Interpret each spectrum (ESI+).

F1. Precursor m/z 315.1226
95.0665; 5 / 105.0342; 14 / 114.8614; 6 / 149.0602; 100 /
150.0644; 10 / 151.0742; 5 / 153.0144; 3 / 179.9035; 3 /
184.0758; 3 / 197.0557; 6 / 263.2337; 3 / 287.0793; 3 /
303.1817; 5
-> [M+H]+ of C18H18O5, probably Diethylene glycol dibenzoate, O=C(OCCOCCOC(=O)c1ccccc1)c1ccccc1. A better scan would help confirm this. RT 0.8 min.
Ranked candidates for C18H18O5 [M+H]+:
Diethylene glycol dibenzoate, O=C(OCCOCCOC(=O)c1ccccc1)c1ccccc1 (84%)
other (16%)
Peak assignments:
151.0742 = C9H11O2+ (*CCOC(=O)c1ccccc1)
149.0602 = C9H9O2+ (*CCOC(=O)c1ccccc1)
105.0342 = C7H5O+ benzoyl

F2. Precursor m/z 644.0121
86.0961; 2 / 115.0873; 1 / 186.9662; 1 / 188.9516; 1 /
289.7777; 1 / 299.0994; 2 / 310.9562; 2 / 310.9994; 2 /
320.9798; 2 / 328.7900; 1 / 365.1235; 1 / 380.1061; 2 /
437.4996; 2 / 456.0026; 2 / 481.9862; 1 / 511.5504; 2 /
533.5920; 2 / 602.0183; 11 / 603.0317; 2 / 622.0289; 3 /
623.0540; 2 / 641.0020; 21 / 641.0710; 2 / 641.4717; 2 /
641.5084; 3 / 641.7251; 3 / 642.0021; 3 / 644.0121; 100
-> By mass alone: 115.0873 C5H11N2O+, 86.0961 C5H12N+. RT 2.3 min.

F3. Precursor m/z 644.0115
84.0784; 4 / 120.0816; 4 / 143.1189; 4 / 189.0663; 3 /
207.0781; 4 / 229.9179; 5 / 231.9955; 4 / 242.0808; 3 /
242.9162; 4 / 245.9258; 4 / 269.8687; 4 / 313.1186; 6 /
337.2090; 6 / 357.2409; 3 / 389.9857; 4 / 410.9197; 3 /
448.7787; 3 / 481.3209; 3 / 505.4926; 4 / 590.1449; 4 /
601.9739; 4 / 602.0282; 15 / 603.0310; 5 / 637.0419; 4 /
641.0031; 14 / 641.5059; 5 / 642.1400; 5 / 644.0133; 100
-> By mass alone: 143.1189 C7H15N2O+, 120.0816 C8H10N+. Commonly read as 120.0816 (phenylalanine immonium), though other structures fit. RT 3.3 min.

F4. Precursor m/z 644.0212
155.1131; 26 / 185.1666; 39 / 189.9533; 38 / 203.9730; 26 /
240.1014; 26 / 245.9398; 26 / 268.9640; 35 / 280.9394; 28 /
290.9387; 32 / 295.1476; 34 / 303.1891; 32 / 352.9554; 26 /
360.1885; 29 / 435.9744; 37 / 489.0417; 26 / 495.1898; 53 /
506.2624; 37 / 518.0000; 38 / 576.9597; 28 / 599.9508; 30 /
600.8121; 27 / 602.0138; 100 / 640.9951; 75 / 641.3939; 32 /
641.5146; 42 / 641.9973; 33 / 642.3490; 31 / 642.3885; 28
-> Precursor loses C2H2O to 602.0138. RT 3.6 min.

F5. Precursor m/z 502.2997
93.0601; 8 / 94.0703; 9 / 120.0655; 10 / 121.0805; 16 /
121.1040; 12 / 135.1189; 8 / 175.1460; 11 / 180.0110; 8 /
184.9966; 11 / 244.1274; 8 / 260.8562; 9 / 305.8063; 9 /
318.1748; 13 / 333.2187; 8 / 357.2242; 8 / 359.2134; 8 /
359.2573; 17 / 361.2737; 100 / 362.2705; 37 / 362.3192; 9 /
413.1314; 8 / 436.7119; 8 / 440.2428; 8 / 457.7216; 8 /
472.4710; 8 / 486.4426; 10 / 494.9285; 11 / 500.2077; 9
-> By mass alone: 120.0655 C4H10NO3+. RT 4.8 min.

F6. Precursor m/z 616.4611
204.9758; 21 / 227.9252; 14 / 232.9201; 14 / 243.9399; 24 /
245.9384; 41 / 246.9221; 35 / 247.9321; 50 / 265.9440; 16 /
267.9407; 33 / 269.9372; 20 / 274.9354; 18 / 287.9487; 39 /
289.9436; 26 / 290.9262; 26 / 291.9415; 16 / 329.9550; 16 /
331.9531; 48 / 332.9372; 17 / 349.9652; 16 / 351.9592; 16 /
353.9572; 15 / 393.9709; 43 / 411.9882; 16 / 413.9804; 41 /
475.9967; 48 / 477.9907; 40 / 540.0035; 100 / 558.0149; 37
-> Best ion formula, uncertain: C30H66NO11+. A better scan would help confirm this. Some main peaks are unassigned, so the spectrum may be mixed. RT 4.9 min.

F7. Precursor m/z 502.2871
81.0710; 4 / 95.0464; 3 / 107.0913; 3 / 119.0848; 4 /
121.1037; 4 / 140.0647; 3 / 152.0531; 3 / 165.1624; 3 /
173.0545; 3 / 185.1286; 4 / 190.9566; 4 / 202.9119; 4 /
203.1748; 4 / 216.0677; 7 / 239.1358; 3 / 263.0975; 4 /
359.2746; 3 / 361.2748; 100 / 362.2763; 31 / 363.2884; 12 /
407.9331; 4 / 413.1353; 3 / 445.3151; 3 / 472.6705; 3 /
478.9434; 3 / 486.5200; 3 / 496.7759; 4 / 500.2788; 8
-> A weak lead: LPE 18:1, C23H46NO7P, [M+Na]+. Another ion of the same compound would help confirm this. RT 5.0 min.
Peak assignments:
363.2884 = C21H40NaO3+ (C2H6NO4P lost)
119.0848 = C9H11+
81.0710 = C6H9+

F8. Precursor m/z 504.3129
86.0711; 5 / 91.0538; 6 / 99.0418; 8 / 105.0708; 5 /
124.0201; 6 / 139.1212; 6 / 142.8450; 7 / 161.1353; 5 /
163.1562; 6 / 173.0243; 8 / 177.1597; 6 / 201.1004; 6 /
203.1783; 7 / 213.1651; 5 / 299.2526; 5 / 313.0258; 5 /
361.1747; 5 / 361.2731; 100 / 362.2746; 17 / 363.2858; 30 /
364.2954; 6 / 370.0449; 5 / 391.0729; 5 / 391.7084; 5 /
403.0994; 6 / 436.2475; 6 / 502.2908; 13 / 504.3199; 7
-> By mass alone: 163.1562 C6H19N4O+, 105.0708 C8H9+. RT 5.1 min.

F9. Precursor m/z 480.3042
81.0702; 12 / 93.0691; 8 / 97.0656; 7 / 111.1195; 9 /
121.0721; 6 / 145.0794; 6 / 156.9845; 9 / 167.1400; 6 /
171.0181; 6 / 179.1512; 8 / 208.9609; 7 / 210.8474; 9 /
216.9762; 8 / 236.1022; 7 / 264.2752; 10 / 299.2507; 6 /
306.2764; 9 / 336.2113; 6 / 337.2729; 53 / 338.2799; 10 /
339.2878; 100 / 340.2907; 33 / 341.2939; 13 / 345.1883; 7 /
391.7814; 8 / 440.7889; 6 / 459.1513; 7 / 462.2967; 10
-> By mass alone: 97.0656 C6H9O+, 81.0702 C6H9+. RT 5.1 min.

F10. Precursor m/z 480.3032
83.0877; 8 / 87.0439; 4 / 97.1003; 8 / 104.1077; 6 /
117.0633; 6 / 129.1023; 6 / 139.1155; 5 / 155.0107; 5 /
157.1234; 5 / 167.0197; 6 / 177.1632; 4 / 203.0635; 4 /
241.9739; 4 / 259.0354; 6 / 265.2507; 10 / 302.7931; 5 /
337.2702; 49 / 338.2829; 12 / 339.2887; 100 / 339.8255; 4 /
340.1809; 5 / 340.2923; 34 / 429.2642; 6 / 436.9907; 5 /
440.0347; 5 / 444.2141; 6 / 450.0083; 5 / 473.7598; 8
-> By mass alone: 104.1077 C5H14NO+, 97.1003 C7H13+. RT 5.2 min.

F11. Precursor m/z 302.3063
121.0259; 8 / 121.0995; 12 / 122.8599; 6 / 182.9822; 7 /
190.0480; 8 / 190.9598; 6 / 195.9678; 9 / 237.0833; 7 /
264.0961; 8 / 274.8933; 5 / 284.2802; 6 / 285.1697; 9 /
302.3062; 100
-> Best ion formula, uncertain: C18H40NO2+. RT 5.2 min.

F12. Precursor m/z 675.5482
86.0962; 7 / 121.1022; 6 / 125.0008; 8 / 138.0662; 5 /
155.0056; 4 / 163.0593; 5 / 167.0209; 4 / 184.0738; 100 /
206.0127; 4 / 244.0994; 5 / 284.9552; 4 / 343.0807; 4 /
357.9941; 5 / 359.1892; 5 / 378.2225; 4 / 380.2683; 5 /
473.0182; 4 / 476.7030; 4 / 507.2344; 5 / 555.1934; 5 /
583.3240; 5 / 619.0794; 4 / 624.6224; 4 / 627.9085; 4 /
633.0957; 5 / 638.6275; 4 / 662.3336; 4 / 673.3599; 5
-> C37H76N2O6P+; most likely C37H75N2O6P as [M+H]+. No structure assigned. Class: Sphingolipids. RT 5.3 min.
Peak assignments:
184.0738 = C5H15NO4P+
125.0008 = C2H6O4P+
121.1022 = C9H13+
86.0962 = C5H12N+

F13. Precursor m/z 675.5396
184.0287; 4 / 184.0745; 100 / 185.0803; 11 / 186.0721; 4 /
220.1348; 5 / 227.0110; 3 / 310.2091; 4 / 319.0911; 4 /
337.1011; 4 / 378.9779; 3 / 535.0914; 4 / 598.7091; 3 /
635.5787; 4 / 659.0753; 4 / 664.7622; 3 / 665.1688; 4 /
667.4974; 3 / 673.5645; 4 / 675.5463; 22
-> Probably SM 32:1;O2, C37H75N2O6P, as [M+H]+. RT 5.3 min.
Peak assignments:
675.5463 = C37H76N2O6P+ (precursor)
220.1348 = C13H18NO2+

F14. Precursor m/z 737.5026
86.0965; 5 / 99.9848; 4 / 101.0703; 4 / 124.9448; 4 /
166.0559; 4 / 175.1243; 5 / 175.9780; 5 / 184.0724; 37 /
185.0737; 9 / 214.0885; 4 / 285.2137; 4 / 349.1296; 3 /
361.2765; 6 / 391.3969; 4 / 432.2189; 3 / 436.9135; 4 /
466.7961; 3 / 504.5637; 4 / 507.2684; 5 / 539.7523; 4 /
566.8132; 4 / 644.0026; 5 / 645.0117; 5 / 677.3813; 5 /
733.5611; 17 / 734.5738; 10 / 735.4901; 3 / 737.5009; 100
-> By mass alone: 101.0703 C4H9N2O+, 86.0965 C5H12N+. RT 5.4 min.

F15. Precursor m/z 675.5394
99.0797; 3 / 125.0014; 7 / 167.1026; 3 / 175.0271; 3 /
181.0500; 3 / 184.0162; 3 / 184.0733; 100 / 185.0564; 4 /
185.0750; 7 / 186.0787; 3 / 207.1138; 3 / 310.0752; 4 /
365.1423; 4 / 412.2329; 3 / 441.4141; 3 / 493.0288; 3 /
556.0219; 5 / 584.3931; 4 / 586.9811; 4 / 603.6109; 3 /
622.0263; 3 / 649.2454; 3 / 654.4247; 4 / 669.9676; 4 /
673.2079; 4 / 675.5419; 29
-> Probably SM 32:1;O2, C37H75N2O6P, as [M+H]+. RT 5.4 min.
Peak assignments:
675.5419 = C37H76N2O6P+ (precursor)
184.0733 = C5H15NO4P+

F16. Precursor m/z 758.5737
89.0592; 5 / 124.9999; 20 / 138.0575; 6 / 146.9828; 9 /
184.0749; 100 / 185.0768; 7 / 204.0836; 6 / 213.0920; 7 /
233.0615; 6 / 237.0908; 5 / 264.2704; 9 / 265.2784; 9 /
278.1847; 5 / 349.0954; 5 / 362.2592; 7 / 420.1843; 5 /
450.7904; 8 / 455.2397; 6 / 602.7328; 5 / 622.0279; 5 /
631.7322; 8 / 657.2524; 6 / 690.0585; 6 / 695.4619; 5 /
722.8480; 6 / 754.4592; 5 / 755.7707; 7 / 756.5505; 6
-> Probably PC 34:2, C42H80NO8P, as [M+H]+. RT 5.4 min.
Peak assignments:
264.2704 = C18H34N+
237.0908 = C16H13O2+
233.0615 = C16H9O2+
213.0920 = C14H13O2+
124.9999 = C2H6O4P+

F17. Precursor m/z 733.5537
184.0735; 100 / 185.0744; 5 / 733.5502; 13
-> Best ion formula, uncertain: C39H78N2O8P+. RT 5.5 min.
Peak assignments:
733.5502 = C39H78N2O8P+ (precursor)
184.0735 = C5H15NO4P+

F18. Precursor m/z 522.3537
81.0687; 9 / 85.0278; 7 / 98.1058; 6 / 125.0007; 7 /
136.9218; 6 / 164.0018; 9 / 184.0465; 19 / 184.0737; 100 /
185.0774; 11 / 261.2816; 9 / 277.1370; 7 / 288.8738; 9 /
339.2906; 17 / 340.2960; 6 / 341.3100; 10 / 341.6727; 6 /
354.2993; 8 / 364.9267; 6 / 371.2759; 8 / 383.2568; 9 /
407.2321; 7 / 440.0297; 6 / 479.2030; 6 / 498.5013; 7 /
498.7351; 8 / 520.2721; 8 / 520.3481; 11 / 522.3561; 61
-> Best ion formula, uncertain: C26H53NO7P+. Class: Glycerophospholipids. RT 5.5 min.
Peak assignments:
522.3561 = C26H53NO7P+ (precursor)
383.2568 = C18H40O6P+ (C8H13NO lost)
354.2993 = C21H40NO3+ (C5H13O4P lost)
339.2906 = C21H39O3+ (C5H14NO4P lost)
184.0737 = C5H15NO4P+
125.0007 = C2H6O4P+
85.0278 = C4H5O2+
81.0687 = C6H9+

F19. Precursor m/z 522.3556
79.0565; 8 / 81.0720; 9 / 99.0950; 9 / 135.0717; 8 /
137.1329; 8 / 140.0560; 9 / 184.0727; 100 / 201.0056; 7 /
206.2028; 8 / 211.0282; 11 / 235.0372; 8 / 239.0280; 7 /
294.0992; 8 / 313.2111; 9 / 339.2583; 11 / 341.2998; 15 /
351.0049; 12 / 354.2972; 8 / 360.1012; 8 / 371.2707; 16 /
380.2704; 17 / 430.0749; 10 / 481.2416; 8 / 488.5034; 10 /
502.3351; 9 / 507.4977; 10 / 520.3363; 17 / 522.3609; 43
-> Best ion formula, uncertain: C26H53NO7P+. Class: Glycerophospholipids. RT 5.5 min.
Peak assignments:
522.3609 = C26H53NO7P+ (precursor)
371.2707 = C21H40O3P+ (C5H13NO4 lost)
184.0727 = C5H15NO4P+
137.1329 = C10H17+

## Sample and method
MS platform: impact
Run type: blank
Method: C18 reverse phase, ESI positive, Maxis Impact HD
Project: Malawi Legume Study
